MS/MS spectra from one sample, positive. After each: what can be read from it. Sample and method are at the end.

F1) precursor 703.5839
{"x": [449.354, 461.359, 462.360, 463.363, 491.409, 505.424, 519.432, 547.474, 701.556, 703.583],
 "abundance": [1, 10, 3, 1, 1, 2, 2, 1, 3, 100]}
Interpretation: Best ion formula, uncertain: C42H80NaO6+. This scan alone may not settle the call. RT = 602 s.
Fragment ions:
  703.583 C42H80NaO6+ (precursor)
  547.474 C35H63O4+ (C7H17NaO2 lost)
  461.359 C27H50NaO4+

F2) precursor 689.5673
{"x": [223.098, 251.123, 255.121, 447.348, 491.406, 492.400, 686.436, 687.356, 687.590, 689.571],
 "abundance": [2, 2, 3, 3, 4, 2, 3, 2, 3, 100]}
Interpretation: Best ion formula, uncertain: C41H78NaO6+. This scan alone may not settle the call. RT = 603 s

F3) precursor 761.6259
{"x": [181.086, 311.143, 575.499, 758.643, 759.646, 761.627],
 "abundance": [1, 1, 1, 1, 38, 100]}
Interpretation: Best ion formula, uncertain: C45H86NaO7+. This ion alone may not settle the call. RT = 604 s

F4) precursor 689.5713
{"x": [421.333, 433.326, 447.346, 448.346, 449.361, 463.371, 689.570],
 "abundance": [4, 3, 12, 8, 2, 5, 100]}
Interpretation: C41H78NaO6+; most likely C41H78O6 as [M+Na]+. No structure assigned. RT = 614 s

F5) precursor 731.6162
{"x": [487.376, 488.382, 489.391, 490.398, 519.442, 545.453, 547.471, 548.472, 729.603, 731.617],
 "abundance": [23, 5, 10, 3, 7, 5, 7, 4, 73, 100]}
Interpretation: Best ion formula, uncertain: C44H84NaO6+. RT = 617 s

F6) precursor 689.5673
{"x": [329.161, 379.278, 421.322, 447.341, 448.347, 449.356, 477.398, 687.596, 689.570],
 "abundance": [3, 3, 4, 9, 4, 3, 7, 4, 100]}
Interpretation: Composition C41H78NaO6+; not identified further. This scan alone may not settle the call. RT = 618 s

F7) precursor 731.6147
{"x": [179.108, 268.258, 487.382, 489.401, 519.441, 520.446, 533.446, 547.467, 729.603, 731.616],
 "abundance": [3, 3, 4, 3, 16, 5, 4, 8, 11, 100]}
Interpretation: Best ion formula, uncertain: C44H84NaO6+. This scan alone may not settle the call. RT = 623 s

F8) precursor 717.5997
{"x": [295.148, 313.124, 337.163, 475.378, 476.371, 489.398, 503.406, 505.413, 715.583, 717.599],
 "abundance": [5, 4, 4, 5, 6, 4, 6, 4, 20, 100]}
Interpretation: Composition C43H82NaO6+; not identified further. This scan alone may not settle the call. RT = 626 s

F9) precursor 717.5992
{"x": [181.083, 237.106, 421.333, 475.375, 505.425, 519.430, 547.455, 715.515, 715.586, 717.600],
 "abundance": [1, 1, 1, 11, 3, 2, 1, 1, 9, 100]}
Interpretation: C43H82NaO6+; most likely C43H82O6 as [M+Na]+. No structure assigned. Class: Glycerolipids. RT = 629 s.
Fragment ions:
  717.600 C43H82NaO6+ (precursor)
  505.425 C32H57O4+
  475.375 C28H52NaO4+
  421.333 C26H45O4+
  181.083 C8H14NaO3+

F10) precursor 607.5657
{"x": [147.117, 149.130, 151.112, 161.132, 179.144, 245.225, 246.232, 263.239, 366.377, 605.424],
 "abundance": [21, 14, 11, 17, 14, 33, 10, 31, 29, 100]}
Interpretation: Low-mass fragments fit 161.132 C12H17+, 151.112 C10H15O+, 147.117 C11H15+. No confident formula. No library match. RT = 630 s

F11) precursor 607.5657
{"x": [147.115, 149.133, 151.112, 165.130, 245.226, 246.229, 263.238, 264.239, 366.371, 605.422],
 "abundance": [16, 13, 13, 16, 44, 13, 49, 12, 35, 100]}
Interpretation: Low-mass fragments fit 151.112 C10H15O+, 149.133 C11H17+. No confident formula. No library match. RT = 632 s

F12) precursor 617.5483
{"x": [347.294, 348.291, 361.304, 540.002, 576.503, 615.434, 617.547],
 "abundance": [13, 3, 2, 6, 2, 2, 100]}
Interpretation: Best ion formula, uncertain: C38H74NaO4+. This scan alone may not settle the call. RT = 656 s

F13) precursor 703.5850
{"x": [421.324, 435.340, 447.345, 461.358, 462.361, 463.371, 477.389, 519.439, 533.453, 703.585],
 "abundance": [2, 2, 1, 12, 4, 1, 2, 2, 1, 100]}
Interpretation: Best ion formula, uncertain: C42H80NaO6+. RT = 659 s.
Fragment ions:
  703.585 C42H80NaO6+ (precursor)
  533.453 C32H62NaO4+ (C10H18O2 lost)
  477.389 C28H54NaO4+
  461.358 C27H50NaO4+
  447.345 C26H48NaO4+

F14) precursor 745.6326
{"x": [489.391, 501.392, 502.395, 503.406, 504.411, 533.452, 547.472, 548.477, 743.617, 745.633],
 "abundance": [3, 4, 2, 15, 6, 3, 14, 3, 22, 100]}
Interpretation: Best ion formula, uncertain: C45H86NaO6+. RT = 659 s.
Fragment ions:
  745.633 C45H86NaO6+ (precursor)
  547.472 C35H63O4+ (C10H23NaO2 lost)
  533.452 C32H62NaO4+
  503.406 C30H56NaO4+
  501.392 C30H54NaO4+
  489.391 C29H54NaO4+

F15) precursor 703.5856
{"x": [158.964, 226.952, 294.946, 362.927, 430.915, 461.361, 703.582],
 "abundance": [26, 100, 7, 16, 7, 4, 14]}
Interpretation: Composition C42H80NaO6+; not identified further. This scan alone may not settle the call. Much of the strong signal is not assigned to this ion. RT = 665 s

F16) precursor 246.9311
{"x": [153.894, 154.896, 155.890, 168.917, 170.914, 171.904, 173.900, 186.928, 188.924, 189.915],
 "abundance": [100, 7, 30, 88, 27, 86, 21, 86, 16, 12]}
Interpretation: Reads as inorganic or metal-containing ion. RT = 682 s

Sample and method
Instrument: maXis
This injection: run type: standard; material: synthetic acyl ester mixture with fatty acid C15:0; method: LC-MS/MS, maXis Q-ToF, positive mode
Title: Synthetic mixtures of acyl esters
